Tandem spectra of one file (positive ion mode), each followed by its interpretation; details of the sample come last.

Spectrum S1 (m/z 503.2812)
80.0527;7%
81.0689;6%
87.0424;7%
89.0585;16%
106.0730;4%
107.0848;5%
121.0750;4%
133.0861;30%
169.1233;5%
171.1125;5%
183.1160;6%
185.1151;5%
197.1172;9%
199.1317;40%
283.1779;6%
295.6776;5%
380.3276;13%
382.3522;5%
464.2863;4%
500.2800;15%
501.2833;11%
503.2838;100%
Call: Fragments with one fitting formula: 133.0861 C6H13O3+, 107.0848 C8H11+, 81.0689 C6H9+. Commonly read as 133.0861 (polyethylene glycol unit), though other structures fit. RT 2.9 min.

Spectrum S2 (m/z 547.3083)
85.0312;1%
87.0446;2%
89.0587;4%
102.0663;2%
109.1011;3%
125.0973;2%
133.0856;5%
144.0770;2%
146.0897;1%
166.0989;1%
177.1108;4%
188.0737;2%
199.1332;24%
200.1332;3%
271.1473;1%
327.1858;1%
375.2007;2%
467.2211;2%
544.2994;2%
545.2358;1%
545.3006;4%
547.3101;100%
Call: Fragments with one fitting formula: 109.1011 C8H13+, 89.0587 C4H9O2+, 87.0446 C4H7O2+. Commonly read as 89.0587 (polyethylene glycol unit), though other structures fit. RT 2.9 min.

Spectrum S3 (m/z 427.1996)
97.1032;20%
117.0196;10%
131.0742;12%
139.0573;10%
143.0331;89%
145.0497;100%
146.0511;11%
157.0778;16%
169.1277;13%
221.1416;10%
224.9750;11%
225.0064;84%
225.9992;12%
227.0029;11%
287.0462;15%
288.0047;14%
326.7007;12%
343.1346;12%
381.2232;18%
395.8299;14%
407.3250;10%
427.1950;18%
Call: No annotation. RT 3.3 min.

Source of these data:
Organism or sample type: Homo sapiens
Instrument: maXis
Study design: Fecal swab extracts from American Gut participants were profiled by untargeted LC-MS/MS. The design compares people who eat more than 30 types of plants per week with those who eat fewer than 10.
Material: feces (swab extract)
Extract: 90% ethanol-water
Data set: AMG Veg 500 09222016
MassIVE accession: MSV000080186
